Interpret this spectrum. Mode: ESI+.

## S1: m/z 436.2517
{125.0963, 94}
{189.1118, 50} [C9H17O4+]
{193.1219, 54} [C12H17O2+]
{213.1114, 70} [C11H17O4+]
{227.1282, 77} [C12H19O4+]
{241.1433, 40} [C13H21O4+]
{291.1942, 51}
{292.1953, 39}
{401.2147, 94}
{418.2655, 100}
Interpretation: Ion formula probably C20H38NO9+. A better scan would help confirm this. (p = 0.61). It comes off at 4.2 min.
Possible structures for C20H34O9 [M+NH4]+ (probability): (AA-BD)2 linear, O=C(O)CCCCC(=O)OCCCCOC(=O)CCCCC(=O)OCCCCO (0.32); none of these (0.68)

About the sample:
Study organism: Homo sapiens
MS platform: Q Exactive
Study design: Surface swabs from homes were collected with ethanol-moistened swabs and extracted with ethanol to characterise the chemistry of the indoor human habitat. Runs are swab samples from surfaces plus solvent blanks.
Setting: house
Material: surface swab
Extract: ethanol
Project: Homechem LCMS data
Keywords: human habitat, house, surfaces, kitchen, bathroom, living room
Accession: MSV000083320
